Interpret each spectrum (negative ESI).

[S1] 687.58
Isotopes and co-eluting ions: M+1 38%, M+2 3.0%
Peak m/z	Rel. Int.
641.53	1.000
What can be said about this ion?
Reads as inorganic or metal-containing ion. This scan alone may not settle the call. Eluted at 3169 s. Collision energy 35.

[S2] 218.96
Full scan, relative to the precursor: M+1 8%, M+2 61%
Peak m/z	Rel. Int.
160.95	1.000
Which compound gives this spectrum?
The ion is C8H5Cl2O3-. This scan alone may not settle the call. Eluted at 3171 s. Collision energy 35.

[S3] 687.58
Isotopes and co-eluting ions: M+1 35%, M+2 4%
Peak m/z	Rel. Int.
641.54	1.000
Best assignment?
Reads as inorganic or metal-containing ion. This scan alone may not settle the call. Eluted at 3171 s. Collision energy 35.

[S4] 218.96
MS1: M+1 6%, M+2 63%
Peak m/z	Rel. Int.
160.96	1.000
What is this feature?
The ion is C8H5Cl2O3-. This scan alone may not settle the call. Eluted at 3173 s. Collision energy 35.

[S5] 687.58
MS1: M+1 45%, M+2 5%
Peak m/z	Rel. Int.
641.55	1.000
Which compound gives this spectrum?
Reads as inorganic or metal-containing ion. This scan alone may not settle the call. Eluted at 3173 s. Collision energy 35.

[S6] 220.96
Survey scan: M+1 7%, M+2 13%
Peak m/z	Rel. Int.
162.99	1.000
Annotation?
Tentative composition C8H5Cl2O3-. What was isolated is the M+2 isotope of that ion. Eluted at 3174 s. Collision energy 35.

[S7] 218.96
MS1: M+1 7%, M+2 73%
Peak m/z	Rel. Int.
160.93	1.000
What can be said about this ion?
Tentative composition C8H5Cl2O3-. Eluted at 3175 s. Collision energy 35.

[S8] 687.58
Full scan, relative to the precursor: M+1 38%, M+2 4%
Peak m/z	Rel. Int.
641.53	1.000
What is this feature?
Reads as inorganic or metal-containing ion. This scan alone may not settle the call. Eluted at 3175 s. Collision energy 35.

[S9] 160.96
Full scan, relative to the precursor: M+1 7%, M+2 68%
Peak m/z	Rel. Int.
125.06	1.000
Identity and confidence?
The ion is C6H3Cl2O-. May be an in-source fragment. Eluted at 3175 s. Collision energy 35.

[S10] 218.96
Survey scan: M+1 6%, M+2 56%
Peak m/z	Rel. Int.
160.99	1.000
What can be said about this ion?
Tentative composition C8H5Cl2O3-. Eluted at 3176 s. Collision energy 35.

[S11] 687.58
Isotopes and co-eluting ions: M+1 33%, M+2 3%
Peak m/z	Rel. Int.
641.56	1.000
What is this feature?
Reads as inorganic or metal-containing ion. This scan alone may not settle the call. Eluted at 3177 s. Collision energy 35.

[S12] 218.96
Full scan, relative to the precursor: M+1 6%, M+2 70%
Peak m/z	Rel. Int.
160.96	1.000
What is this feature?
The ion is C8H5Cl2O3-. Eluted at 3178 s. Collision energy 35.

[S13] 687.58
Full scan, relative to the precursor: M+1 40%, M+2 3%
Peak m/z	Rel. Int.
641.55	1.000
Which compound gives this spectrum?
Reads as inorganic or metal-containing ion. This scan alone may not settle the call. Eluted at 3179 s. Collision energy 35.

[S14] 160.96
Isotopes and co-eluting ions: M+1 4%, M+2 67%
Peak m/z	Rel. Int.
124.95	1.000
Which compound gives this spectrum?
The ion is C6H3Cl2O-. May be an in-source fragment. Eluted at 3179 s. Collision energy 35.

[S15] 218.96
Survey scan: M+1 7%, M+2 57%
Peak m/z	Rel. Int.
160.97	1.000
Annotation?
Tentative composition C8H5Cl2O3-. This scan alone may not settle the call. Eluted at 3180 s. Collision energy 35.

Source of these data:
Listed for the study as a whole: Jatropha curcas, blank sample
Acquired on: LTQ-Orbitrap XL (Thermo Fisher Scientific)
Sample: isolate: KDRI2022_SE15_JC0002; dev stage: stage 2; tissue: fruit; organism: Jatropha curcas
Project: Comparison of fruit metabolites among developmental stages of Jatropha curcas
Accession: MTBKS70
